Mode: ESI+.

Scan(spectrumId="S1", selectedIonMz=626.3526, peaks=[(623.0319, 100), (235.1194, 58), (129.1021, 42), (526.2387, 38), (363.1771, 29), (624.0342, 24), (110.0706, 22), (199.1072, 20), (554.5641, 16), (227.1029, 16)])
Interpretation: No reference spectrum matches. Formula: undetermined. Fragments with one fitting formula: 110.0706 C5H8N3+. Often a marker: 110.0706 (histidine immonium); isomers are possible. Observed at 4.7 min.

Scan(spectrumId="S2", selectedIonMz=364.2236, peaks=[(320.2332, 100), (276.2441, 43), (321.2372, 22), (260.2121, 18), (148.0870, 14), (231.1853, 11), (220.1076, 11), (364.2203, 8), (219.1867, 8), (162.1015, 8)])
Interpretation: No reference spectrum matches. Formula candidates: C19H30N3O4+ (83% of fragment height). Neutral losses: CO2 to 320.2332. Fragments with one fitting formula: 162.1015 C9H12N3+. Observed at 5.3 min.

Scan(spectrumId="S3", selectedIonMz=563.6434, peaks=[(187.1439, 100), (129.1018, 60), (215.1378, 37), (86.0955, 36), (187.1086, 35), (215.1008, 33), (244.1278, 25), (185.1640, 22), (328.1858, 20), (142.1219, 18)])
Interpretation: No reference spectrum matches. Formula: undetermined. Fragments with one fitting formula: 86.0955 C5H12N+. Often a marker: 86.0955 (leucine or isoleucine immonium); isomers are possible. Observed at 4.7 min.

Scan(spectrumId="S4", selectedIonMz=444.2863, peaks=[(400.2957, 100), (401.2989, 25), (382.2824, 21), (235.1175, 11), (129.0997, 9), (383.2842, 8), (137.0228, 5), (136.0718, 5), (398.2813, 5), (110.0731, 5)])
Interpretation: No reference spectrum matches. Formula candidates: C25H38N3O4+ (68% of fragment height). Neutral losses: CO2 to 400.2957. Observed at 5.2 min.

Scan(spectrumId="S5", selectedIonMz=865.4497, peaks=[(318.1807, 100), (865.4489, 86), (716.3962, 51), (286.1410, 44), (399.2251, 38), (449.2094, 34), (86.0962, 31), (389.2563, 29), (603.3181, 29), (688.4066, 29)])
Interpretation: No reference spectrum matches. Formula: undetermined. Fragments with one fitting formula: 86.0962 C5H12N+. Often a marker: 86.0962 (leucine or isoleucine immonium); isomers are possible. Observed at 4.6 min.

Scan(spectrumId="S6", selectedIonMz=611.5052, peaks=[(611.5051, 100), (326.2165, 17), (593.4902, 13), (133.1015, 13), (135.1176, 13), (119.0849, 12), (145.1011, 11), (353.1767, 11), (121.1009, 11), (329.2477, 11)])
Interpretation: Best ion formula, uncertain: C40H67O4+. Observed at 8.6 min.
Fragment ions: 119.0849: C9H11+ | 121.1009: C9H13+ | 133.1015: C10H13+ | 135.1176: C10H15+ | 145.1011: C11H13+ | 329.2477: C22H33O2+ | 593.4902: C40H65O3+ (loss of H2O) | 611.5051: precursor

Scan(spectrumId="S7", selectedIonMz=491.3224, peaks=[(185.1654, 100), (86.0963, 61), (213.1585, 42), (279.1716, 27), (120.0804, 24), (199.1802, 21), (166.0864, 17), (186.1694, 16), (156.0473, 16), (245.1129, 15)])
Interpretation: Tentatively CC(C)CC(N)C(=O)NC(CC(C)C)C(=O)NC(C(=O)NC(Cc1ccccc1)C(=O)O)C(C)C or a related isomer (C26H42N4O5, [M+H]+). Class: Polypeptides. Observed at 4.4 min.
Fragment ions: 86.0963: C5H12N+ | 120.0804: C8H10N+ | 166.0864: C9H12NO2+ | 185.1654: C10H21N2O+ | 199.1802: C11H23N2O+ | 213.1585: C11H21N2O2+ | 245.1129: C10H17N2O5+ | 279.1716: C15H23N2O3+

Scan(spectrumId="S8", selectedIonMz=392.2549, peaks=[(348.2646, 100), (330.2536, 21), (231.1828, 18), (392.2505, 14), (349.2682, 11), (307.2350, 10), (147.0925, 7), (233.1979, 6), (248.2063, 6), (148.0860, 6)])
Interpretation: Best ion formula, uncertain: C21H34N3O4+. Observed at 5.5 min.
Candidates for C21H33N3O4 [M+H]+, with the chance of each: 0.21 CN=C(N)N1CCCC2(C1)C1CCC(C)C23CC(O)(COC)C(C(=O)O)=C3C1 | 0.79 not listed
Fragment ions: 147.0925: C9H11N2+ | 148.0860: C8H10N3+ | 330.2536: C20H32N3O+ (loss of CH2O3) | 348.2646: C20H34N3O2+ (loss of CO2) | 392.2505: precursor

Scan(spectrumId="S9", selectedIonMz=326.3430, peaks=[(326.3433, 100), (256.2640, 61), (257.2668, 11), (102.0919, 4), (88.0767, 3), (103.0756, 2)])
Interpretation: C21H44NO+; most likely C21H43NO as [M+H]+. No structure assigned. Class: Fatty Acyls. Observed at 9.5 min.
Candidates for C21H43NO [M+H]+, with the chance of each: 0.16 amylamine-C16:0, CCCCCCCCCCCCCCCC(=O)NCCCCC | 0.10 N-(3-methylbutyl)hexadecanamide, CCCCCCCCCCCCCCCC(=O)NCCC(C)C | 0.06 CCCCCCCCCCCCCCCC(=O)NCC(C)CC (in silico) | 0.68 not listed
Fragment ions: 102.0919: C5H12NO+ | 256.2640: C16H34NO+ (loss of C5H10) | 326.3433: precursor

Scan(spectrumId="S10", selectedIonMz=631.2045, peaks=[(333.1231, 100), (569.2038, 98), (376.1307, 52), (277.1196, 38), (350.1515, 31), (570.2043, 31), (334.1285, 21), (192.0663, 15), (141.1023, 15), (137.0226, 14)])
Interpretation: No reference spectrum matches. Formula candidates: C32H31N4O10+ (94% of fragment height). Fragments with one fitting formula: 141.1023 C7H13N2O+. Observed at 5.3 min.

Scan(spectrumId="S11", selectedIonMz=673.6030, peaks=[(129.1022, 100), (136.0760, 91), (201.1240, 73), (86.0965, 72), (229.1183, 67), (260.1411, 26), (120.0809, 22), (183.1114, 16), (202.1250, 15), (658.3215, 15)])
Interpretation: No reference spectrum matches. Formula: undetermined. Fragments with one fitting formula: 136.0760 C8H10NO+, 129.1022 C6H13N2O+, 120.0809 C8H10N+, 86.0965 C5H12N+. Often a marker: 136.0760 (tyrosine immonium), 120.0809 (phenylalanine immonium), 86.0965 (leucine or isoleucine immonium); isomers are possible. Observed at 5.2 min.

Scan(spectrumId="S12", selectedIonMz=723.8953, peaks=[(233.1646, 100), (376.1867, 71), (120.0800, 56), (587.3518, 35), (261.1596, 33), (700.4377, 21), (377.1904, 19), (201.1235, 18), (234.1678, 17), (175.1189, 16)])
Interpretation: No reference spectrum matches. Formula: undetermined. Fragments with one fitting formula: 120.0800 C8H10N+. Often a marker: 120.0800 (phenylalanine immonium); isomers are possible. Observed at 4.9 min.

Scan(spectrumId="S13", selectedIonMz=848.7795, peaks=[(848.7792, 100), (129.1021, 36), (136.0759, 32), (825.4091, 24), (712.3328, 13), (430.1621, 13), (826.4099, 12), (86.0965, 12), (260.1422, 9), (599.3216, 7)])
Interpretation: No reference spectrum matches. Formula: undetermined. Fragments with one fitting formula: 136.0759 C8H10NO+, 86.0965 C5H12N+. Often a marker: 136.0759 (tyrosine immonium), 86.0965 (leucine or isoleucine immonium); isomers are possible. Observed at 5.1 min.

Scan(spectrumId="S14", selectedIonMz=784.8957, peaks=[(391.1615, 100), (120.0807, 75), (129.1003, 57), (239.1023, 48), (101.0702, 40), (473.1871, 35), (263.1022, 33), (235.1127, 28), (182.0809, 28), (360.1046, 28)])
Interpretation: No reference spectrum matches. Formula: undetermined. Fragments with one fitting formula: 120.0807 C8H10N+, 101.0702 C4H9N2O+. Often a marker: 120.0807 (phenylalanine immonium); isomers are possible. Observed at 4.4 min.

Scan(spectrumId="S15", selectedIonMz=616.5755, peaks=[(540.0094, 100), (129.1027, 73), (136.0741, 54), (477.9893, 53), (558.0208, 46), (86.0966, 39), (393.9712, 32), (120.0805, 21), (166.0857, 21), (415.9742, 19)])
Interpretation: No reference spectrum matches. Formula: undetermined. Fragments with one fitting formula: 129.1027 C6H13N2O+, 120.0805 C8H10N+, 86.0966 C5H12N+. Often a marker: 120.0805 (phenylalanine immonium), 86.0966 (leucine or isoleucine immonium); isomers are possible. Observed at 5.2 min.

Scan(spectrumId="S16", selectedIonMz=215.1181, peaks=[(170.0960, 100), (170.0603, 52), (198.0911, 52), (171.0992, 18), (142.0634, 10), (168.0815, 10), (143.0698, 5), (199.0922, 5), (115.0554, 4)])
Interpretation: C13H15N2O+; most likely C13H14N2O as [M+H]+. No structure assigned. Observed at 4.8 min.
Fragment ions: 168.0815: C12H10N+ (loss of CH5NO) | 170.0603: C11H8NO+ (loss of C2H7N) | 170.0960: C12H12N+ (loss of CH3NO) | 198.0911: C13H12NO+ (loss of NH3)

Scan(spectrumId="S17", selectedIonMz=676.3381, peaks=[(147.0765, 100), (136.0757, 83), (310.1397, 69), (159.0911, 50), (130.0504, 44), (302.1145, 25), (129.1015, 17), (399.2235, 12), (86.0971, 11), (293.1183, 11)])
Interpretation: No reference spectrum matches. Formula: undetermined. Fragments with one fitting formula: 159.0911 C10H11N2+, 136.0757 C8H10NO+, 130.0504 C5H8NO3+, 86.0971 C5H12N+. Often a marker: 159.0911 (tryptophan immonium), 136.0757 (tyrosine immonium); isomers are possible. Observed at 4.6 min.

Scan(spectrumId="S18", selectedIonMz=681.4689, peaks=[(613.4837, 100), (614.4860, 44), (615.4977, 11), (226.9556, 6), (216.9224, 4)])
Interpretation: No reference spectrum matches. Formula candidates: C39H70O5PS+ (92% of fragment height). Observed at 11.4 min.

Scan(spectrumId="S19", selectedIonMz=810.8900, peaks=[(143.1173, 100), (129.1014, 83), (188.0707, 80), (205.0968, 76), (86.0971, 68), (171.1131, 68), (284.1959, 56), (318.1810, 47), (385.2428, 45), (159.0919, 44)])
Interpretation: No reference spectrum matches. Formula: undetermined. Fragments with one fitting formula: 86.0971 C5H12N+. Often a marker: 86.0971 (leucine or isoleucine immonium); isomers are possible. Observed at 4.7 min.

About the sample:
Source given for the study: food metagenome
Acquired on: maXis
Method: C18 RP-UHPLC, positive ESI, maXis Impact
Material: ground meat
Extract: ethanol-water (19:1)
Strain: Empire brand, raised without antibiotics
Project: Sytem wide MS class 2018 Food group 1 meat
Tags: meat, food, GFOP
Accession: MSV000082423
